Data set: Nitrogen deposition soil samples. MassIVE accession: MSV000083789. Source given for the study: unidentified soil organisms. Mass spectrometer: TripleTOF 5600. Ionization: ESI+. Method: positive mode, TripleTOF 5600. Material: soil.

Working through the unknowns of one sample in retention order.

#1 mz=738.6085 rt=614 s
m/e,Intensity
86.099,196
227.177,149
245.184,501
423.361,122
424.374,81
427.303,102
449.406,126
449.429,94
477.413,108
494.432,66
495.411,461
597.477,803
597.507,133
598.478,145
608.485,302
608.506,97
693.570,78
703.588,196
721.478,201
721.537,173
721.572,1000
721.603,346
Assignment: Likely formula C41H76N4O6 ([M+NH4]+, ion C41H80N5O6+). This scan alone may not settle the call. Confidence 0.70.
Assigned peaks: 608.485 C34H64N4O5+•; 597.507 C36H69O6+; 597.477 C38H63NO4+•; 495.411 C24H55N4O6+; 494.432 C29H56N3O3+; 477.413 C27H57O6+; 449.406 C23H53N4O4+; 427.303 C22H41N3O5+•; 423.361 C25H47N2O3+; 227.177 C12H23N2O2+
Possible structures for C41H76N4O6 [M+NH4]+ (probability): CC(C)CCCCCCCCCCCC1CC(=O)NC(CC(C)C)C(=O)NC(CC(C)C)C(=O)NC(CC(C)C)C(=O)NC(CC(C)C)C(=O)O1 (in silico) (5%); CCCCCCCCCCCCCCC1CC(=O)NC(CC(C)C)C(=O)NC(CC(C)C)C(=O)NC(CC(C)C)C(=O)NC(CC(C)C)C(=O)O1 (in silico) (5%); something else (90%)

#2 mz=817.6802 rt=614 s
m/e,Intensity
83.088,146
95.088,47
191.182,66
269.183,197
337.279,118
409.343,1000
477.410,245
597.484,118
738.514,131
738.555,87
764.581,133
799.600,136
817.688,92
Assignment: Ion formula probably C58H89O2+. This scan alone may not settle the call.

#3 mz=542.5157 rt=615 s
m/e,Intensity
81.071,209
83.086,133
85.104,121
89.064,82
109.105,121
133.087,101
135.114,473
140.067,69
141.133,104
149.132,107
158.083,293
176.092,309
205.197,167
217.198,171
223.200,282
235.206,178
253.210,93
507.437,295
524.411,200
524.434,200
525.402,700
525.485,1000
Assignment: Ion formula probably C33H68NO4+.

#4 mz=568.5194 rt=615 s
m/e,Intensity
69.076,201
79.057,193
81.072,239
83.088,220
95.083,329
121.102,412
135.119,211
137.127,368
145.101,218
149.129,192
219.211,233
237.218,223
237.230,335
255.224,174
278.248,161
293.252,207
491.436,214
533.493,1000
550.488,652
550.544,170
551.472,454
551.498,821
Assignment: Low-mass fragments fit 145.101 C11H13+, 121.102 C9H13+.

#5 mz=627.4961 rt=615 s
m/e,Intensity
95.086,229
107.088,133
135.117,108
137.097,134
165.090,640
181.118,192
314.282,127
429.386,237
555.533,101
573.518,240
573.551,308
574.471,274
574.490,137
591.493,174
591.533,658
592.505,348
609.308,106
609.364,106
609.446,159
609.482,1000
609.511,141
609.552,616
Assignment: Ion formula C40H67O5+; adduct and structure open. Another ion of the same compound would help confirm this.

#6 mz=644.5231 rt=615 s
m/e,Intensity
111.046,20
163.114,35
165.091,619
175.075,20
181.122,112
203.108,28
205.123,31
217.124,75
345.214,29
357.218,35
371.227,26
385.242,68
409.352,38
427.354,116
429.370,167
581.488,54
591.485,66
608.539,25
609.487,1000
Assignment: Likely formula C40H66O5 ([M+NH4]+, ion C40H70NO5+). Confidence 0.86.
Assigned peaks: 609.487 C40H65O4+; 181.122 C11H17O2+; 165.091 C10H13O2+

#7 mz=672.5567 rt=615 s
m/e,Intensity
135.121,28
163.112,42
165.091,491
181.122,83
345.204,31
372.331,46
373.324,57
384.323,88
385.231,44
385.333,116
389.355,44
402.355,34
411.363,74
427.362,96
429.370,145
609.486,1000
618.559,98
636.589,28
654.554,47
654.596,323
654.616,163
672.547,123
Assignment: Ion formula probably C42H74NO5+. Confidence 0.63.
Assigned peaks: 609.486 C40H65O4+; 429.370 C29H49O2+; 411.363 C29H47O+; 385.333 C23H45O4+; 181.122 C11H17O2+; 165.091 C10H13O2+; 163.112 C11H15O+

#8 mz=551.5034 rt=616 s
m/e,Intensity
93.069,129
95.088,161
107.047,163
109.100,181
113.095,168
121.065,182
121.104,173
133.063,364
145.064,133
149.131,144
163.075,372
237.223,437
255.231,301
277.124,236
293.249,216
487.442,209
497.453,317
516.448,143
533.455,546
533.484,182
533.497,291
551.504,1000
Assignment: Ion formula probably C35H67O4+.

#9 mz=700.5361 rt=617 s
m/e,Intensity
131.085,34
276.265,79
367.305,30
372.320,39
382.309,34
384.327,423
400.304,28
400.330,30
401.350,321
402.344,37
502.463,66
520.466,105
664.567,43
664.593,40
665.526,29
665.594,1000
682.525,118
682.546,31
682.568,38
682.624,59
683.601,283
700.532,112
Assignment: Ion formula probably C39H74NO9+. Some main peaks are unassigned, so the spectrum may be mixed.

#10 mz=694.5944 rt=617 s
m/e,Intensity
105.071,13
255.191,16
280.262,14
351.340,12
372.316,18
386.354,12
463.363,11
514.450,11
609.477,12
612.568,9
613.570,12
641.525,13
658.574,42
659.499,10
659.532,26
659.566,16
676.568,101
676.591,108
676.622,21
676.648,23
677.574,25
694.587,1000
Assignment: Losses from the precursor: 2 H2O to 658.574. Low-mass fragments fit 105.071 C8H9+. Formula candidates: C42H80NO6+, score 0.16.

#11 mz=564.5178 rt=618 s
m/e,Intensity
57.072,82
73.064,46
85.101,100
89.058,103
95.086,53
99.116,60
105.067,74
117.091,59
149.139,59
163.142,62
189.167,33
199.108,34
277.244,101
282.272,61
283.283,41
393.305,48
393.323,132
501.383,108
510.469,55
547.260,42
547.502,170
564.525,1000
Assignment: Low-mass fragments fit 149.139 C5H17N4O+, 117.091 C6H13O2+, 99.116 C7H15+, 95.086 C7H11+, 85.101 C6H13+.

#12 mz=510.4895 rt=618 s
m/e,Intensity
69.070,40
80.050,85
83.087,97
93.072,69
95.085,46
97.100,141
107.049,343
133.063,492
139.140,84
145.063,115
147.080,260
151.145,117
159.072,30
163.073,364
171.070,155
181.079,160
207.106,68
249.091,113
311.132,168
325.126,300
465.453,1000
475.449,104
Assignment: Low-mass fragments fit 97.100 C7H13+, 83.087 C6H11+, 80.050 C5H6N+.

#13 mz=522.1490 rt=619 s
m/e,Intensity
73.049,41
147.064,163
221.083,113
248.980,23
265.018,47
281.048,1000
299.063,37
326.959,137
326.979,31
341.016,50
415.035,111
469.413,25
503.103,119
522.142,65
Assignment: Likely siloxane background ion. Confidence 0.95.

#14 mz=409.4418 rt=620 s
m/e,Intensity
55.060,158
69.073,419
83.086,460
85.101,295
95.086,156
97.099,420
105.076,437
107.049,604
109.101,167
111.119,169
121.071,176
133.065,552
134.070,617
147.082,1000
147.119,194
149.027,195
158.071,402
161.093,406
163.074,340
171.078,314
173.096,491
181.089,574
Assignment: Low-mass fragments fit 158.071 C9H8N3+, 109.101 C8H13+, 95.086 C7H11+, 85.101 C6H13+, 83.086 C6H11+.

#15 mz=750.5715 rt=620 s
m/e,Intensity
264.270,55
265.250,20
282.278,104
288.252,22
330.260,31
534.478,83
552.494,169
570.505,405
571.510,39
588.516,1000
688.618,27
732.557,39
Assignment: A weak lead: HexCer 34:0;O5, C40H79NO11, [M+H]+. Confidence 0.80.
Assigned peaks: 588.516 C38H68O4+•; 570.505 C38H66O3+•; 552.494 C38H64O2+•; 282.278 C18H36NO+; 264.270 C18H34N+
